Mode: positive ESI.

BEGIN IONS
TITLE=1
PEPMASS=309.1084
111.045 6 C6H7O2+
144.066 9 C6H10NO3+
219.114 5 C12H15N2O2+
232.118 7
245.095 6
247.108 8 C13H15N2O3+
249.086 5
263.103 12 C13H15N2O4+
263.137 6
265.119 7 C13H17N2O4+
273.087 10 C14H13N2O4+
273.123 6
277.119 6
291.098 37 C14H15N2O5+
291.134 26
292.082 9 C14H14NO6+
292.126 8
309.109 100 C14H17N2O6+ (precursor)
END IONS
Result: C14H17N2O6+; most likely C14H16N2O6 as [M+H]+. No structure assigned. Estimated probability 0.87. tR 77 s.
Ranked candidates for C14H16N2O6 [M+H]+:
- 0.10 Indicaxanthin, O=C([O-])C1=CC(=CC=[N+]2CCCC2C(=O)O)CC(C(=O)O)N1
- 0.90 something else

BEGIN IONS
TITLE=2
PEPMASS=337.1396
110.060 3 C6H8NO+
111.044 3 C6H7O2+
126.055 3 C6H8NO2+
246.113 3 C14H16NO3+
273.122 4
275.104 4 C14H15N2O4+
275.140 6 C15H19N2O3+
277.119 6 C14H17N2O4+
291.098 6 C14H15N2O5+
291.130 6
292.128 4
301.118 7 C16H17N2O4+
305.113 4 C15H17N2O5+
319.093 13
319.129 26 C16H19N2O5+
319.163 3
320.120 10
337.141 100 C16H21N2O6+ (precursor)
END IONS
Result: C16H21N2O6+; most likely C16H20N2O6 as [M+H]+. No structure assigned. Estimated probability 0.74. tR 85 s.

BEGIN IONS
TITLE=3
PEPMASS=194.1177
85.029 1 C4H5O2+
120.081 1 C8H10N+
121.089 6 C8H11N+•
135.044 3 C8H7O2+
135.081 1 C9H11O+
147.117 2
148.076 1 C9H10NO+
148.112 1 C10H14N+
152.070 1 C8H10NO2+
162.068 1
162.092 1 C10H12NO+
166.086 2 C9H12NO2+
176.070 4
176.107 3 C11H14NO+
177.102 1
194.118 100 C11H16NO2+ (precursor)
END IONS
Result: C11H16NO2+; most likely C11H15NO2 as [M+H]+. No structure assigned. Estimated probability 0.87. tR 96 s.

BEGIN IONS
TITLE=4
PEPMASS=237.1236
87.044 3 C4H7O2+
111.117 6 C8H15+
120.081 5 C8H10N+
125.005 3
138.055 6 C7H8NO2+
139.021 24
164.071 2 C9H10NO2+
167.053 4
175.123 3 C11H15N2+
178.086 3 C10H12NO2+
191.083 3 C10H11N2O2+
191.118 4 C11H15N2O+
192.102 4 C11H14NO2+
193.098 3 C10H13N2O2+
219.078 7
219.112 16 C12H15N2O2+
220.097 6 C12H14NO3+
237.125 100 C12H17N2O3+ (precursor)
END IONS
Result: The ion is C12H17N2O3+. Estimated probability 0.99. tR 111 s.

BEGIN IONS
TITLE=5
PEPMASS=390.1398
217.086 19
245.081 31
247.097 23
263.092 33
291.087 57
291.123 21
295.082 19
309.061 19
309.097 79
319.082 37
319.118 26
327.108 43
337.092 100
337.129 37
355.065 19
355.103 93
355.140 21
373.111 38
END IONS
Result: Neutral losses: H2O + NH3 to 355.103. Formula candidates: C16H24NO10+ (score 0.87, explains 74%). Top candidate: [M+NH4]+ of C16H20O10. Assuming C16H24NO10+: main product ions: 355.103 C16H19O9+, 337.092 C16H17O8+, 327.108 C15H19O8+, 319.082 C16H15O7+, 309.097 C15H17O7+, 309.061 C14H13O8+, 295.082 C14H15O7+, 291.087 C15H15O6+, 263.092 C14H15O5+, 247.097 C14H15O4+, 245.081 C14H13O4+, 217.086 C13H13O3+. tR 129 s.

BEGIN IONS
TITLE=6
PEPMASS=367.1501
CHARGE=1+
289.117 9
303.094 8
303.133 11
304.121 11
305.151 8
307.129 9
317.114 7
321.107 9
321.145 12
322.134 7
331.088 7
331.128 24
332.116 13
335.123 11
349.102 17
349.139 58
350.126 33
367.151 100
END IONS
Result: Best ion formula, uncertain: C17H23N2O7+. This ion alone may not settle the call. tR 151 s.

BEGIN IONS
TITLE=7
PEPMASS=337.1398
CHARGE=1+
138.092 11 C8H12NO+
259.107 13 C14H15N2O3+
273.121 9 C12H19NO6+•
274.106 9
275.138 6 C15H19N2O3+
277.119 12 C14H17N2O4+
291.134 16 C15H19N2O4+
292.115 7
301.117 13
302.102 7 C16H16NO5+
305.113 17 C15H17N2O5+
305.149 7
319.091 6
319.128 50 C16H19N2O5+
319.165 11
320.117 18
320.156 6
337.139 100 C16H21N2O6+ (precursor)
END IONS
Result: Best ion formula, uncertain: C16H21N2O6+. Estimated probability 0.90. tR 182 s.

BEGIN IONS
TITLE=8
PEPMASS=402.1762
89.060 27 C4H9O2+
239.149 34 C10H23O6+
247.097 24
275.092 35 C15H15O5+
285.112 26 C17H17O4+
293.102 25 C15H17O6+
303.087 44 C16H15O6+
303.123 48 C17H19O5+
321.097 72 C16H17O7+
321.134 44 C17H21O6+
331.118 42 C18H19O6+
339.108 50 C16H19O8+
349.092 67
349.129 78 C18H21O7+
367.102 100
367.140 76 C18H23O8+
385.113 40
385.151 26 C18H25O9+
END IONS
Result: C18H28NO9+; most likely C18H24O9 as [M+NH4]+. No structure assigned. Estimated probability 0.98. tR 185 s.

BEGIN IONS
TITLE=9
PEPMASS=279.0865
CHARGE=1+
111.044 42 C6H7O2+
149.024 15 C8H5O3+
149.060 7 C9H9O2+
163.075 7 C10H11O2+
188.108 6
191.070 18 C11H11O3+
203.118 10
216.102 9
219.065 63 C12H11O4+
221.045 28 C11H9O5+
233.079 7
233.130 14
234.113 17
247.108 31
261.077 23 C14H13O5+
261.124 26
262.107 13
279.087 100 C14H15O6+ (precursor)
END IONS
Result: C14H15O6+; most likely C14H14O6 as [M+H]+. No structure assigned. This scan alone may not settle the call. Estimated probability 0.88. tR 191 s.

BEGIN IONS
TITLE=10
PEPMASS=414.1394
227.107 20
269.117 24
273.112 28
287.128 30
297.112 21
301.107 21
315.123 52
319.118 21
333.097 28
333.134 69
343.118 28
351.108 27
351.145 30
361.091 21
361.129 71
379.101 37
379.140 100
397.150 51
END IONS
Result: C18H24NO10+; most likely C18H20O10 as [M+NH4]+. No structure assigned. tR 228 s.

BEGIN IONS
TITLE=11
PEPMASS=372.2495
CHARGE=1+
89.060 19
100.112 14 C6H14N+
117.055 49 C5H9O3+
128.071 14 C6H10NO2+
133.086 14
182.154 25 C11H20NO+
210.149 100 C12H20NO2+
227.176 10 C12H23N2O2+
228.160 20 C12H22NO3+
245.186 10 C12H25N2O3+
291.123 15
319.118 17
337.129 26
337.213 33 C18H29N2O4+
354.239 15 C18H32N3O4+
355.139 14
355.228 13
372.251 13 C18H34N3O5+ (precursor)
END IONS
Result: C18H34N3O5+; most likely C18H33N3O5 as [M+H]+. No structure assigned. Estimated probability 0.79. tR 230 s.

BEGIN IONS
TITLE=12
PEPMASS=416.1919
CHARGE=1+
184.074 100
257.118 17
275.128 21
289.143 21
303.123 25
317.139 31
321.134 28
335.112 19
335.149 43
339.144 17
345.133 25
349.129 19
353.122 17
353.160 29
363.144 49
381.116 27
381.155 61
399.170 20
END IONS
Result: Neutral losses: H2O + NH3 to 381.155. Formula candidates: C19H30NO9+ (score 0.84, explains 83%). Assuming C19H30NO9+: assigned ions: 381.155 C19H25O8+, 363.144 C19H23O7+, 353.160 C18H25O7+, 349.129 C18H21O7+, 345.133 C19H21O6+, 339.144 C17H23O7+, 335.149 C18H23O6+, 335.112 C17H19O7+, 321.134 C17H21O6+, 317.139 C18H21O5+, 303.123 C17H19O5+, 289.143 C17H21O4+, 275.128 C16H19O4+, 257.118 C16H17O3+. tR 302 s.

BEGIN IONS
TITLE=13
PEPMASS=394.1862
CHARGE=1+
241.122 18 C16H17O2+
269.118 23 C17H17O3+
269.154 20 C18H21O2+
287.128 28 C17H19O4+
297.149 30 C19H21O3+
301.107 19 C17H17O5+
301.144 20 C18H21O4+
315.123 49 C18H19O5+
315.159 51 C19H23O4+
325.143 20
333.133 53 C18H21O6+
333.170 30 C19H25O5+
343.117 37
343.155 56
361.128 100
361.166 93
379.139 94
379.177 62
END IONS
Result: Best ion formula, uncertain: C20H28NO7+. Estimated probability 0.80. tR 304 s.

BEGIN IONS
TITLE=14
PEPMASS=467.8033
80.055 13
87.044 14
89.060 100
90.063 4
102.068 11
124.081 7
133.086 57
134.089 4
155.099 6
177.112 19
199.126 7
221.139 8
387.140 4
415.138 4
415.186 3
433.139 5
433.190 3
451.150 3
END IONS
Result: By mass alone: 133.086 C6H13O3+, 89.060 C4H9O2+, 87.044 C4H7O2+. tR 312 s.

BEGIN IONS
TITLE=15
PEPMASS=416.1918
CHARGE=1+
117.055 47 C5H9O3+
257.118 27 C16H17O3+
261.112 31
275.127 37 C16H19O4+
289.143 29 C17H21O4+
303.122 44 C17H19O5+
317.138 43
321.133 51 C17H21O6+
335.148 63 C18H23O6+
339.143 31
345.132 28
349.128 37 C18H21O7+
353.159 50
363.143 80
363.181 30
367.138 37 C18H23O8+
381.154 100
399.166 40 C19H27O9+
END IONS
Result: C19H30NO9+; most likely C19H26O9 as [M+NH4]+. No structure assigned. Estimated probability 0.94. tR 332 s.

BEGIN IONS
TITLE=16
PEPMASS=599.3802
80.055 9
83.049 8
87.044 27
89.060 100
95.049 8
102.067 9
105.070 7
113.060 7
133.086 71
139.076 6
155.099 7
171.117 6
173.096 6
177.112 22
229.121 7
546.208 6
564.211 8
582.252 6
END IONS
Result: By mass alone: 171.117 C13H15+, 139.076 C8H11O2+, 133.086 C6H13O3+, 113.060 C6H9O2+, 105.070 C8H9+, 95.049 C6H7O+, 89.060 C4H9O2+, 87.044 C4H7O2+, 83.049 C5H7O+. Formula candidates: C32H55O10+ (score 0.45, explains 74%). tR 341 s.

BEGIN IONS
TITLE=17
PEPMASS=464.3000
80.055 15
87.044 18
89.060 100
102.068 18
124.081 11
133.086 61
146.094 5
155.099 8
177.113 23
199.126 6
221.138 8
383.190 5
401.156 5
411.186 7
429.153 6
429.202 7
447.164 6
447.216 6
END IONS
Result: By mass alone: 133.086 C6H13O3+, 89.060 C4H9O2+, 87.044 C4H7O2+. tR 354 s.

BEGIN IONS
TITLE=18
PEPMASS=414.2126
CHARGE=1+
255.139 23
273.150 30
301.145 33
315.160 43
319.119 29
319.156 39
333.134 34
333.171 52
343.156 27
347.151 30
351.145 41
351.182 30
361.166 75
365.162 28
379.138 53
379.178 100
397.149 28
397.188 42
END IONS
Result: C20H32NO8+; most likely C20H28O8 as [M+NH4]+. No structure assigned. tR 367 s.

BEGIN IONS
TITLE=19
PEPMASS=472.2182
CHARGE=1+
109.065 26 C7H9O+
167.071 29 C9H11O3+
245.116 25
299.128 24
313.144 27 C19H21O4+
331.154 31 C19H23O5+
341.138 24 C20H21O5+
345.133 28 C19H21O6+
359.149 48 C20H23O6+
373.165 37 C21H25O6+
377.161 43 C20H25O7+
391.175 47 C21H27O7+
405.152 42
409.192 26
419.166 62
423.165 26 C21H27O9+
437.179 100
455.197 28
END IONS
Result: C22H34NO10+; most likely C22H30O10 as [M+NH4]+. No structure assigned. Estimated probability 0.90. tR 380 s.

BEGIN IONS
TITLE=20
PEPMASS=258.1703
83.049 2
89.060 29 C4H9O2+
91.054 3
105.070 2
107.086 14 C8H11+
109.065 5 C7H9O+
117.070 2
133.065 2
133.086 17 C6H13O3+
135.081 100 C9H11O+
153.091 6 C9H13O2+
161.096 4 C11H13O+
179.107 43 C11H15O2+
197.117 2
212.201 7
213.204 40
223.133 3
241.144 32 C13H21O4+
END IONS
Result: Tentatively 2-[2-[2-(3-methylphenoxy)ethoxy]ethoxy]ethanol, Cc1cccc(OCCOCCOCCO)c1 or a related isomer (C13H20O4, [M+NH4]+). Likely class: Phenol ethers. Estimated probability 0.52. tR 405 s.
Ranked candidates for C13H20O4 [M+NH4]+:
- 0.27 2-[2-[2-(3-methylphenoxy)ethoxy]ethoxy]ethanol, Cc1cccc(OCCOCCOCCO)c1
- 0.10 2-[2-[2-(4-methylphenoxy)ethoxy]ethoxy]ethanol, Cc1ccc(OCCOCCOCCO)cc1
- 0.04 2-[2-[2-(2-methylphenoxy)ethoxy]ethoxy]ethanol, Cc1ccccc1OCCOCCOCCO
- 0.59 something else

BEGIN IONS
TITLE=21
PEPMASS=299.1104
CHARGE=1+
107.086 11 C8H11+
119.086 5 C9H11+
121.101 5 C9H13+
125.096 11 C8H13O+
133.101 5 C10H13+
137.096 4 C9H13O+
161.096 6 C11H13O+
175.112 8
193.122 5
203.107 7
211.059 6 C8H12NaO5+
221.117 9
235.132 5
239.124 6
249.113 7
264.130 6
282.141 7
299.110 100 C12H20NaO7+ (precursor)
END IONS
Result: Tentatively Triethyl citrate, CCOC(=O)CC(O)(CC(=O)OCC)C(=O)OCC (C12H20O7, [M+Na]+). This ion alone may not settle the call. Estimated probability 0.57. tR 409 s.

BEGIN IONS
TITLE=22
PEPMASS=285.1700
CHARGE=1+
89.060 37 C4H9O2+
91.054 6 C7H7+
105.070 5 C8H9+
107.086 20 C8H11+
109.065 7 C7H9O+
117.070 4
119.086 3
133.065 4
133.086 13 C6H13O3+
133.101 3
135.081 100 C9H11O+
161.096 6
179.107 25 C11H15O2+
192.140 3
192.145 3
223.133 3
250.152 3
268.164 4
END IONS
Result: C15H25O5+; most likely C15H24O5 as [M+H]+. No structure assigned. Estimated probability 0.90. tR 417 s.
Ranked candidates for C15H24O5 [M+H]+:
- 0.07 2-[2-[2-[2-(4-methylphenoxy)ethoxy]ethoxy]ethoxy]ethanol, Cc1ccc(OCCOCCOCCOCCO)cc1
- 0.03 2-[2-[2-[2-(3-methylphenoxy)ethoxy]ethoxy]ethoxy]ethanol, Cc1cccc(OCCOCCOCCOCCO)c1
- 0.90 something else

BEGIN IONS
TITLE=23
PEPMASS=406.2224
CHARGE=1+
225.128 18 C16H17O+
267.138 21
285.149 23 C18H21O3+
299.164 20 C19H23O3+
309.148 19 C20H21O3+
313.144 24 C19H21O4+
327.159 39 C20H23O4+
327.195 24 C21H27O3+
331.154 30 C19H23O5+
341.138 19
345.170 48 C20H25O5+
355.153 28
355.191 36
359.150 26
373.165 81
373.202 48
391.175 100
391.215 30
END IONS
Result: C22H32NO6+; most likely C22H28O6 as [M+NH4]+. No structure assigned. This scan alone may not settle the call. Estimated probability 0.92. tR 430 s.

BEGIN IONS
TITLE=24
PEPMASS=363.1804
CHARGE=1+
109.065 23 C7H9O+
149.024 23 C8H5O3+
171.117 23 C13H15+
215.107 22 C14H15O2+
225.128 23 C16H17O+
239.143 25 C17H19O+
243.138 25 C16H19O2+
257.153 27 C17H21O2+
271.170 24 C18H23O2+
281.154 24 C19H21O2+
285.149 31 C18H21O3+
299.164 36 C19H23O3+
317.175 32 C19H25O4+
327.159 34 C20H23O4+
328.163 31
345.169 74 C20H25O5+
346.166 38
363.180 100 C20H27O6+ (precursor)
END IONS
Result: C20H27O6+; most likely C20H26O6 as [M+H]+. No structure assigned. Estimated probability 0.89. tR 447 s.

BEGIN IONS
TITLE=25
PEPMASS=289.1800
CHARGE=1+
93.070 15 C7H9+
111.081 17 C7H11O+
135.081 18 C9H11O+
149.096 48 C10H13O+
173.096 13 C12H13O+
185.133 13 C14H17+
186.055 13
203.119 15
213.128 24 C15H17O+
229.123 15 C15H17O2+
229.159 12 C16H21O+
231.138 17 C15H19O2+
243.113 61
243.138 15 C16H19O2+
261.124 28
271.108 100
271.134 14
271.169 28 C18H23O2+
END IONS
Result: Best ion formula, uncertain: C18H25O3+. Estimated probability 0.64. tR 448 s.

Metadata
Source given for the study: Ocean Environmental Samples
Instrument: Q Exactive
This injection: method: Q Exactive
Dataset: 220420 EcoHABMBARI0421 EnvMetabOrbi
